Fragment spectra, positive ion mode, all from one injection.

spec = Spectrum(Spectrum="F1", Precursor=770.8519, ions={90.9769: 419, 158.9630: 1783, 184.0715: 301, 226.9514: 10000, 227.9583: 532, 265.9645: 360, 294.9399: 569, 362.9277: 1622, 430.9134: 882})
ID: Probably not a sample metabolite as such: salt cluster ion, C11H7O18F6Na10+. A better scan would help confirm this. (p = 0.88). It comes off at 11.0 min.

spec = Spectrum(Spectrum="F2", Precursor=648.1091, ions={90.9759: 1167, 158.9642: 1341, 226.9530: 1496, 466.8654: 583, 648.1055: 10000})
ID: Likely inorganic or metal-containing ion. (p = 0.80). It comes off at 11.0 min.

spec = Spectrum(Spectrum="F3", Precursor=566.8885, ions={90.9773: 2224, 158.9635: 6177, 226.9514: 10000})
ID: Likely inorganic or metal-containing ion. (p = 0.80). It comes off at 11.2 min.

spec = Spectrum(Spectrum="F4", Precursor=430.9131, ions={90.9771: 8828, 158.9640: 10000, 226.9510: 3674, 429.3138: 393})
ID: Probably not a sample metabolite as such: salt cluster ion, C6H6O12Na7+. (p = 0.84). It comes off at 11.2 min.

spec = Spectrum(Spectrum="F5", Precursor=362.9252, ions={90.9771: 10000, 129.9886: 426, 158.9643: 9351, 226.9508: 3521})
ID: Likely inorganic or metal-containing ion. (p = 0.80). It comes off at 11.2 min.

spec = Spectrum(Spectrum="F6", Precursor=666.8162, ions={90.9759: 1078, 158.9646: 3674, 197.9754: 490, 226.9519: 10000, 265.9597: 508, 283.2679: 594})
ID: Likely inorganic or metal-containing ion. (p = 0.80). It comes off at 11.3 min.

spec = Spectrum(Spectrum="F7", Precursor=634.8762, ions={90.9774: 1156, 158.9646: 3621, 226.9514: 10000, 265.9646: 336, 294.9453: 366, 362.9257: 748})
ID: Likely inorganic or metal-containing ion. (p = 0.80). It comes off at 11.3 min.

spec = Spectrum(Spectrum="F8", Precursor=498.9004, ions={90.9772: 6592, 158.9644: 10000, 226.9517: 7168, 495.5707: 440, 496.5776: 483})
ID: Probably not a sample metabolite as such: salt cluster ion, C7H3O10F6Na6+. (p = 0.96). It comes off at 11.4 min.

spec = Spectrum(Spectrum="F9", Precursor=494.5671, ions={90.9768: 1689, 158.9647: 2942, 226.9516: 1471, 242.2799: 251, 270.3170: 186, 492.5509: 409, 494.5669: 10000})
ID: Likely inorganic or metal-containing ion. A better scan would help confirm this. (p = 0.76). It comes off at 11.5 min.

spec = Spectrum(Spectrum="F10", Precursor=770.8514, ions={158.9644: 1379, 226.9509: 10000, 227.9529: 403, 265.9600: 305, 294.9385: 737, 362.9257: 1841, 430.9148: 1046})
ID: Probably not a sample metabolite as such: salt cluster ion, C11H7O18F6Na10+. A better scan would help confirm this. (p = 0.88). It comes off at 11.5 min.

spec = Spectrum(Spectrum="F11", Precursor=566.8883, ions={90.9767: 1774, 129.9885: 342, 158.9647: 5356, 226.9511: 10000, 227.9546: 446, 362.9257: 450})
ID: Likely inorganic or metal-containing ion. (p = 0.80). It comes off at 11.7 min.

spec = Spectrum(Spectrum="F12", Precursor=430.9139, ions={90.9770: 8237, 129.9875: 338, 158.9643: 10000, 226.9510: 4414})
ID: Probably not a sample metabolite as such: salt cluster ion, C6H6O12Na7+. (p = 0.84). It comes off at 11.7 min.

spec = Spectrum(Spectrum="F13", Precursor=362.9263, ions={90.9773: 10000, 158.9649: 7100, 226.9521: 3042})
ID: Probably not a sample metabolite as such: salt cluster ion, C5H5O10Na6+. (p = 0.94). It comes off at 11.8 min.

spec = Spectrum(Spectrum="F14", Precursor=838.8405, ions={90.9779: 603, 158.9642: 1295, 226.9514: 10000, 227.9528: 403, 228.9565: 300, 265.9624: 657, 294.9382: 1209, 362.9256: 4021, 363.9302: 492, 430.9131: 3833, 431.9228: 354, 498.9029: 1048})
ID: Probably not a sample metabolite as such: salt cluster ion, C12H8O20F6Na11+. (p = 0.89). It comes off at 11.8 min.

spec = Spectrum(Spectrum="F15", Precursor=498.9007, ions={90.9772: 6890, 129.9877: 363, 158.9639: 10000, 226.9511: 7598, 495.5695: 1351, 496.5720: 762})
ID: Probably not a sample metabolite as such: salt cluster ion, C7H3O10F6Na6+. (p = 0.96). It comes off at 11.9 min.

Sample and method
Species: Mus musculus
MS platform: impact
Study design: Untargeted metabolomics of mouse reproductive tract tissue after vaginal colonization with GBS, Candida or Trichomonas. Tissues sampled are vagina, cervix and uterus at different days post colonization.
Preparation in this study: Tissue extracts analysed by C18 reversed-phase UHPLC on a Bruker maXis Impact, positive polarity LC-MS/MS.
Sample: treatment: GBS colonization; method: C18 RP-UHPLC positive maXis Impact; material: cervix
Keywords: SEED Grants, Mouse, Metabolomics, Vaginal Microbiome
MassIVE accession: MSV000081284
